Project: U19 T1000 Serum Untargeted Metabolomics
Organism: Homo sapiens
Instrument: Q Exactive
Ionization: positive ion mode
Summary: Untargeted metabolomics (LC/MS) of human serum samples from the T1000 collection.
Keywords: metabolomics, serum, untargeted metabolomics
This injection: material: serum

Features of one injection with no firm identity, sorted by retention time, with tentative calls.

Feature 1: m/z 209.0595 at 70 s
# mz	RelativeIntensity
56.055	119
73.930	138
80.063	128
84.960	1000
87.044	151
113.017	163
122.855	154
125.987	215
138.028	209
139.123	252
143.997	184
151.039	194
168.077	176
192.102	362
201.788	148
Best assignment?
Low-mass fragments fit 87.044 C4H7O2+. No formula scored well. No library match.

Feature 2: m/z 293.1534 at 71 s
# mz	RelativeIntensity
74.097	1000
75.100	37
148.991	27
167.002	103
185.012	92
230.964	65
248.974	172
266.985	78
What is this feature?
Best ion formula, uncertain: C12H25N2O4S+.
Annotated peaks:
  74.097: C4H12N+

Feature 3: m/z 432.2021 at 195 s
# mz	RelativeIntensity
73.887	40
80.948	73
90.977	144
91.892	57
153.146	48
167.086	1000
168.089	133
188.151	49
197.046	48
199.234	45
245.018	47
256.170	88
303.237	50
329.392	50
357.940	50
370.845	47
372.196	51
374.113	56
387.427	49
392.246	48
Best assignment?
Likely Diphenhydramine N-glucuronide, C[N+](C)(CCOC(c1ccccc1)c1ccccc1)C1OC(C(=O)O)C(O)C(O)C1O (C23H30NO7, [M]+).
Structure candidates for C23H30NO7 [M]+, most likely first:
  Diphenhydramine N-glucuronide, C[N+](C)(CCOC(c1ccccc1)c1ccccc1)C1OC(C(=O)O)C(O)C(O)C1O: 0.75
  other: 0.25
Annotated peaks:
  256.170: C17H22NO+
  197.046: C9H9O5+
  167.086: C13H11+

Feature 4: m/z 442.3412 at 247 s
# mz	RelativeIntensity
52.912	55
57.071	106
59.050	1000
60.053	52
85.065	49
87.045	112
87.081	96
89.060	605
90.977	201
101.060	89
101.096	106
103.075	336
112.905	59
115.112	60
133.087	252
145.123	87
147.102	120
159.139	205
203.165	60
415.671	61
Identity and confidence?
Low-mass fragments fit 159.139 C9H19O2+, 147.102 C7H15O3+, 145.123 C8H17O2+, 133.087 C6H13O3+, 115.112 C7H15O+, 103.075 C5H11O2+, 101.096 C6H13O+, 101.060 C5H9O2+, 89.060 C4H9O2+, 87.081 C5H11O+, 87.045 C4H7O2+, 59.050 C3H7O+. Often a marker: 133.087 (polyethylene glycol unit), 89.060 (polyethylene glycol unit); isomers are possible. No formula scored well. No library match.
